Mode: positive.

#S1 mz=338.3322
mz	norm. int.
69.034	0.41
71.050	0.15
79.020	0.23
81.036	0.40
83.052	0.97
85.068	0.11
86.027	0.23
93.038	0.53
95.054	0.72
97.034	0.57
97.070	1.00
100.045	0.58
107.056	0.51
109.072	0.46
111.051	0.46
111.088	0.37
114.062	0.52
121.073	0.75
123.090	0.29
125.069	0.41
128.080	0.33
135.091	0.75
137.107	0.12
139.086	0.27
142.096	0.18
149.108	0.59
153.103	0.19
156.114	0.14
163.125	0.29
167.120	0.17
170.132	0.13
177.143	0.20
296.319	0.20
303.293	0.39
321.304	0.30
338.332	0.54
Neutral losses: NH3 to 321.304. By mass alone: 137.107 C8H13N2+. Observed at 6.8 min.

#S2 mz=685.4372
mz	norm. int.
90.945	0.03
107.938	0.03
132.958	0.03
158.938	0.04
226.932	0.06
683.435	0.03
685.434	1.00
Best ion formula, uncertain: C42H63NaO4P+. Another ion of the same compound would help confirm this. Observed at 9.0 min.

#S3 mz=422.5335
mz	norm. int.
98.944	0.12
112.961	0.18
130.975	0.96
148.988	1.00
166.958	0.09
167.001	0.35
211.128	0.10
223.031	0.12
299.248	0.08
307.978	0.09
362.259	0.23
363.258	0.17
Likely inorganic or metal-containing ion. A better scan would help confirm this. Observed at 5.3 min.

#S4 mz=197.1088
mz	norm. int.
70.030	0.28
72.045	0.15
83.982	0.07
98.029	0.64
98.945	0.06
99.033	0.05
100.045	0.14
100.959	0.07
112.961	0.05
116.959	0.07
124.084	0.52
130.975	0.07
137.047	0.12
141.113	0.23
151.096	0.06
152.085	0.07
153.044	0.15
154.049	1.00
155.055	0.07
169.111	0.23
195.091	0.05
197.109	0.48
Unassigned. Observed at 4.5 min.

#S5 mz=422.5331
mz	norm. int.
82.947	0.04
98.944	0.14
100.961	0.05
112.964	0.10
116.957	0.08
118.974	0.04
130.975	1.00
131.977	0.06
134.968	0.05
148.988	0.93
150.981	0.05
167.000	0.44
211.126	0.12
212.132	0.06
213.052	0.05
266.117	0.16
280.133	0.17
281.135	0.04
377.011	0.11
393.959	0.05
Likely inorganic or metal-containing ion. Observed at 4.7 min.

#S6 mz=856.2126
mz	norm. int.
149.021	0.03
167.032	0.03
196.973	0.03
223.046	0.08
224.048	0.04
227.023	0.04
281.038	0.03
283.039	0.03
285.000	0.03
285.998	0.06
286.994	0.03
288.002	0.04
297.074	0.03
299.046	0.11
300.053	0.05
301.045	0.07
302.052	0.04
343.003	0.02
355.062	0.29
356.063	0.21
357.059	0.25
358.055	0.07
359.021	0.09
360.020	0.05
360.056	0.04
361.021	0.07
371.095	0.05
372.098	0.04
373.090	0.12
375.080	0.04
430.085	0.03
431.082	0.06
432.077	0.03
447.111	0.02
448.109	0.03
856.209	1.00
Best ion formula, uncertain: C42H40NaO18+. What was isolated is the M+1 isotope of that ion. Observed at 7.7 min.

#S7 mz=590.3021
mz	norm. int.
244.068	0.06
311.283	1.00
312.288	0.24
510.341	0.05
No annotation. Observed at 5.5 min.

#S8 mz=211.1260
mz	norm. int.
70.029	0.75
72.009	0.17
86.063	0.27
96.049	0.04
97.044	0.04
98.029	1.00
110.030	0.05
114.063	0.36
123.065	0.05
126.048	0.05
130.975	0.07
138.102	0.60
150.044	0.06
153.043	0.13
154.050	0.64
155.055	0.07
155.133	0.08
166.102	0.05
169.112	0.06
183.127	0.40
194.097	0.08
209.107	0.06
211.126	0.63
No annotation. Observed at 5.0 min.

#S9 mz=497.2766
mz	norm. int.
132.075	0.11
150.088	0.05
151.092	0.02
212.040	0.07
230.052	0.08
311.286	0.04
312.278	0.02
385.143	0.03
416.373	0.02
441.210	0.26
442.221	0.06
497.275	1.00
Best ion formula, uncertain: C26H34N8NaO+. A better scan would help confirm this. Observed at 5.7 min.

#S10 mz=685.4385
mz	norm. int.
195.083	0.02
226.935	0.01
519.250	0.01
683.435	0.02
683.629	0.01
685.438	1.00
Ion formula C42H63NaO4P+; adduct and structure open. Another ion of the same compound would help confirm this. Observed at 8.2 min.

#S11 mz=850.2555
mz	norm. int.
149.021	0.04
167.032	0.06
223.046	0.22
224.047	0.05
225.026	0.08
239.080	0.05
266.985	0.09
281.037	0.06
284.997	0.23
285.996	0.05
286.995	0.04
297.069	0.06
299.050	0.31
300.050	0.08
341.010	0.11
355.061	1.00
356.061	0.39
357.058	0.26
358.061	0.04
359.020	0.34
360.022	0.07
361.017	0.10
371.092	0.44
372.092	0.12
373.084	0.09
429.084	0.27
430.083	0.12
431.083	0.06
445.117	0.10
Best ion formula, uncertain: C42H44NO18+. Another ion of the same compound would help confirm this. Observed at 7.6 min.
Assigned peaks: 284.997: C6H7NO12+•; 371.092: C23H15O5+; 372.092: C15H18NO10+; 429.084: C24H15NO7+•; 430.083: C13H20NO15+; 431.083: C17H19O13+; 445.117: C25H19NO7+•

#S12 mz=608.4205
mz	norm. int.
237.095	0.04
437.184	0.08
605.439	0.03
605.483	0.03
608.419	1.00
Best ion formula, uncertain: C31H64NO6P2+. A better scan would help confirm this. Observed at 7.9 min.

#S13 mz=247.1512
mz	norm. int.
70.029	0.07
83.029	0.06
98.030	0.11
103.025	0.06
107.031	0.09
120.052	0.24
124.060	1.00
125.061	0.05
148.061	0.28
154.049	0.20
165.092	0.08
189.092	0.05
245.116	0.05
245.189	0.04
Unknown. Observed at 6.1 min.

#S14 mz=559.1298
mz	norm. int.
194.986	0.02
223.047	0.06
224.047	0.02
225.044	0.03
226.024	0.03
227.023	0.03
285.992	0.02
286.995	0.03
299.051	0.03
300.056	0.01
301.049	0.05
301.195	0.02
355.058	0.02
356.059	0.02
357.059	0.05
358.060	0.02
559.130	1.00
Best ion formula, uncertain: C26H25ClN6NaO3S+. A better scan would help confirm this. Observed at 6.2 min.
Candidates for C26H25ClN6O3S [M+Na]+, with the chance of each: N#CCCN(C1CCCC1)S(=O)(=O)c1ccc(Nc2ncc3c(n2)-c2ccc(Cl)cc2NC(=O)C3)cc1 (8%); [C-]#[N+]CCN(C1CCCC1)S(=O)(=O)c1ccc(Nc2ncc3c(n2)-c2ccc(Cl)cc2NC(=O)C3)cc1 (3%); other (89%)
Assigned peaks: 285.992: C10H6ClN5NaS+; 357.059: C22H13O3S+; 559.130: C26H25ClN6NaO3S+ (precursor)

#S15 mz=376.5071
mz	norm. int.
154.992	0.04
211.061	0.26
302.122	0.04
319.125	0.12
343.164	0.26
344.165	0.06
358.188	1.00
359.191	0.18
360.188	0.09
Likely inorganic or metal-containing ion. A better scan would help confirm this. Observed at 4.6 min.

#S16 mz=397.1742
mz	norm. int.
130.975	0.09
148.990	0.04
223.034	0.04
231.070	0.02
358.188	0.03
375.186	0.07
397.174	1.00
Best ion formula, uncertain: C20H26N2NaO5+. A better scan would help confirm this. Observed at 4.6 min.

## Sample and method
Species: Staphylococcus sp.
Instrument: impact HD
Study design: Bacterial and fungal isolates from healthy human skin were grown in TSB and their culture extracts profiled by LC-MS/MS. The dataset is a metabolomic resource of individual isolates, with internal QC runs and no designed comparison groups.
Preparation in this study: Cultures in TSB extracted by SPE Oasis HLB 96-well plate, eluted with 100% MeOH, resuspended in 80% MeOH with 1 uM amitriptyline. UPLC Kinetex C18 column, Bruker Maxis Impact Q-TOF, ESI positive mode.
Sample: extract: SPE HLB, 100% MeOH elution; medium: TSB; material: culture extract of skin isolate; setting: human skin isolate
Dataset: Human Skin Microbiome Isolates
